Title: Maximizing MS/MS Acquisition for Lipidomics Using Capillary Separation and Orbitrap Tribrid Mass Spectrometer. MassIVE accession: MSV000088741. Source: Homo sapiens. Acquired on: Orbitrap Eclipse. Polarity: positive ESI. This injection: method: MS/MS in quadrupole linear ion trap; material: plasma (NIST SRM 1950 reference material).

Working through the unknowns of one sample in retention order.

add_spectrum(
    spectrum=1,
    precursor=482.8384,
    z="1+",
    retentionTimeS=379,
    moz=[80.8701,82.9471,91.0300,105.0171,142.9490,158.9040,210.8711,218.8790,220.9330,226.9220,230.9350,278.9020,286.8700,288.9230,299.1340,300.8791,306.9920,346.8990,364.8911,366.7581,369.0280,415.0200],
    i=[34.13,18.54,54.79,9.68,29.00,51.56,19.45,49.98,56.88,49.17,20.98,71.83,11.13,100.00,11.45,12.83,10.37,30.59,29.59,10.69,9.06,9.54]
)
Reads as inorganic or metal-containing ion. (p = 0.65)

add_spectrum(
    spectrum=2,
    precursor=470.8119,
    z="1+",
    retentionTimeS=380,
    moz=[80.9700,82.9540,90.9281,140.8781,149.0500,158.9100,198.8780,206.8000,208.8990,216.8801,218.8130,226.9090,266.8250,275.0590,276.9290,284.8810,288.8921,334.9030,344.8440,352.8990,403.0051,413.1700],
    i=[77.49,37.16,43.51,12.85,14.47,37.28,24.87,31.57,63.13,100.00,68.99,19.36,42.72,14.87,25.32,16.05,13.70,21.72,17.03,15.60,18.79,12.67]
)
Reads as inorganic or metal-containing ion. (p = 0.65)

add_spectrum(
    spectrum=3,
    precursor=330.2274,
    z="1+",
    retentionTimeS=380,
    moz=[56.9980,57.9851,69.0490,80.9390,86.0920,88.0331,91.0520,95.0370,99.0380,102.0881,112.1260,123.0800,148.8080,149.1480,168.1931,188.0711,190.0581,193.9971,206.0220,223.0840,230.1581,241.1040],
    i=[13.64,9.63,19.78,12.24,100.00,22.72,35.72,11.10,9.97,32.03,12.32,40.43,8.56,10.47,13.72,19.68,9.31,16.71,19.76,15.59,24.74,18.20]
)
Ion formula probably C17H32NO5+. Some main peaks are unassigned, so the spectrum may be mixed.

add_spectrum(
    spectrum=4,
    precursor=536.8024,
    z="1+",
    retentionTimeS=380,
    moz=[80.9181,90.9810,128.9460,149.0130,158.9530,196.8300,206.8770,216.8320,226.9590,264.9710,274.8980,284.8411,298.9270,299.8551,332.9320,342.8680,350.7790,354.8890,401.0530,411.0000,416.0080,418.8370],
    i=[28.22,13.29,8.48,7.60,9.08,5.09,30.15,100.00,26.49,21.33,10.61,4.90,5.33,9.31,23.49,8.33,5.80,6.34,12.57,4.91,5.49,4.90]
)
Reads as inorganic or metal-containing ion. (p = 0.65)

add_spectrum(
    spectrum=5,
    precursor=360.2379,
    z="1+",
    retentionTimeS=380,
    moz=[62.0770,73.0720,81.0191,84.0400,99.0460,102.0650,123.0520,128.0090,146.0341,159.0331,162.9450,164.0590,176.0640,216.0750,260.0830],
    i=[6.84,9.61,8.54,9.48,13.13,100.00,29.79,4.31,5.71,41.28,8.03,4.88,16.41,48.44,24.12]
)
Ion formula probably C18H34NO6+. This scan alone may not settle the call. Some main peaks are unassigned, so the spectrum may be mixed.

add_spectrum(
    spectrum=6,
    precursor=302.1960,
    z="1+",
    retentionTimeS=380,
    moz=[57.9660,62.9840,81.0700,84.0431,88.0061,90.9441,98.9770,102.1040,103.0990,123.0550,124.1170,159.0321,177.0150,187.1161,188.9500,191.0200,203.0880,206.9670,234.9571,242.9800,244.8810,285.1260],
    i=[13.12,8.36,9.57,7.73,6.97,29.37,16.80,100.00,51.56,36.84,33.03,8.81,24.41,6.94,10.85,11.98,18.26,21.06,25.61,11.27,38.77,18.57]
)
Ion formula probably C15H28NO5+. Some main peaks are unassigned, so the spectrum may be mixed.

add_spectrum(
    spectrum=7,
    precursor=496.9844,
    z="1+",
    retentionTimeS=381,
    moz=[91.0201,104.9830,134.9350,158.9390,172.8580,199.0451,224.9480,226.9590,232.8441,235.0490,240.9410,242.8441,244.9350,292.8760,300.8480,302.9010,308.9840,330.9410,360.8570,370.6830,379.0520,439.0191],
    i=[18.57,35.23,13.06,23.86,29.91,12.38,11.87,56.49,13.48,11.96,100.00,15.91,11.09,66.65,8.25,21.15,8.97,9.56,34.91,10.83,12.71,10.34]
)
Reads as inorganic or metal-containing ion. (p = 0.65)

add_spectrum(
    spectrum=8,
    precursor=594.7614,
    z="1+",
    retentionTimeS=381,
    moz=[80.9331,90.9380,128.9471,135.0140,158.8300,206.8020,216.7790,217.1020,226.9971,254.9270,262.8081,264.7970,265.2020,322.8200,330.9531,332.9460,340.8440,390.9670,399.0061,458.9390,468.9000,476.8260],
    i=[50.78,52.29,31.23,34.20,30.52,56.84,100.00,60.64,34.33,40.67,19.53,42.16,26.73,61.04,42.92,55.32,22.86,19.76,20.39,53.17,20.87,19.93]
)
Reads as inorganic or metal-containing ion. (p = 0.65)

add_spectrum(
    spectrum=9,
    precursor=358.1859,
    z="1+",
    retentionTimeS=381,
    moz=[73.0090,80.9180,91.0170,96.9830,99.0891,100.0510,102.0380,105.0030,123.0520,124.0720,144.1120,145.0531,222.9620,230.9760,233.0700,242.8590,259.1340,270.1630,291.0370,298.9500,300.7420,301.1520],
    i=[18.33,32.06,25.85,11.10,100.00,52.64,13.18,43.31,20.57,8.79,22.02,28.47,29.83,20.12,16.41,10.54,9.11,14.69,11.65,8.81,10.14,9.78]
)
Ion formula probably C17H28NO7+. This scan alone may not settle the call. Some main peaks are unassigned, so the spectrum may be mixed.

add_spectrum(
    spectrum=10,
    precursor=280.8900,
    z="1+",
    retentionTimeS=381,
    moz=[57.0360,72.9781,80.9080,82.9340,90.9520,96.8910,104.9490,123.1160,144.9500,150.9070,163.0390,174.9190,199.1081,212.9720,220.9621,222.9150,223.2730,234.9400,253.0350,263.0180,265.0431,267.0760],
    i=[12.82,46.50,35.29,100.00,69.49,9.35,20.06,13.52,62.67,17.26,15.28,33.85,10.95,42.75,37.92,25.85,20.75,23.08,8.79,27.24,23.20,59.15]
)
No confident formula. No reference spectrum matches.

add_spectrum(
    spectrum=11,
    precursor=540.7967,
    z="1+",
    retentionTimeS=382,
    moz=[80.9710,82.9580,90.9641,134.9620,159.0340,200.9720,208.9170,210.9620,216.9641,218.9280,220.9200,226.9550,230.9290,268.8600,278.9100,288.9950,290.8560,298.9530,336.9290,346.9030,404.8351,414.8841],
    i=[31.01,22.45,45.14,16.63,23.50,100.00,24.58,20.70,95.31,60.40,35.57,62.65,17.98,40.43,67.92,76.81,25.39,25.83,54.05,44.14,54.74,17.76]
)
Reads as inorganic or metal-containing ion. (p = 0.65)

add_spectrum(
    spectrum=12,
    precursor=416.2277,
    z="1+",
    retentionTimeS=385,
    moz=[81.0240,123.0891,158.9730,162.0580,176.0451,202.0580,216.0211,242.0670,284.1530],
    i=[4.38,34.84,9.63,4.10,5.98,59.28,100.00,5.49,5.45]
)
Ion formula C20H34NO8+; adduct and structure open. This scan alone may not settle the call.

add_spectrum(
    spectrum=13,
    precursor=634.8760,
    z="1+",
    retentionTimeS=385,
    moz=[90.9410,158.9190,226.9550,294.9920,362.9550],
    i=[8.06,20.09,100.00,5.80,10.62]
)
Reads as inorganic or metal-containing ion. (p = 0.65)

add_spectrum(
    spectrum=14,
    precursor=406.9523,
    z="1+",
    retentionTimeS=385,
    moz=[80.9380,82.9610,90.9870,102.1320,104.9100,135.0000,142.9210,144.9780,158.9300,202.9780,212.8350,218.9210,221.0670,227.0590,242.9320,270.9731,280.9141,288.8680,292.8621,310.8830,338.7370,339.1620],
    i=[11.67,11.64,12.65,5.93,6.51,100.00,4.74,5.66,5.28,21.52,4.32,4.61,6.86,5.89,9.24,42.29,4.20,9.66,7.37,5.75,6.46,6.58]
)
Reads as inorganic or metal-containing ion. (p = 0.65)

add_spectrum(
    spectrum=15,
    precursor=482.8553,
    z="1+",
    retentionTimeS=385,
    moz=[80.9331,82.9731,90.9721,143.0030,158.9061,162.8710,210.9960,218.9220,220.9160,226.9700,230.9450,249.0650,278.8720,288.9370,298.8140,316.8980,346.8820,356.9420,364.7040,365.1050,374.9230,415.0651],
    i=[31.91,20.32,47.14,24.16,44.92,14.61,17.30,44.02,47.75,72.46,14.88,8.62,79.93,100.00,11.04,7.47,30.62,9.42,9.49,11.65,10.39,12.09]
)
Reads as inorganic or metal-containing ion. (p = 0.65)
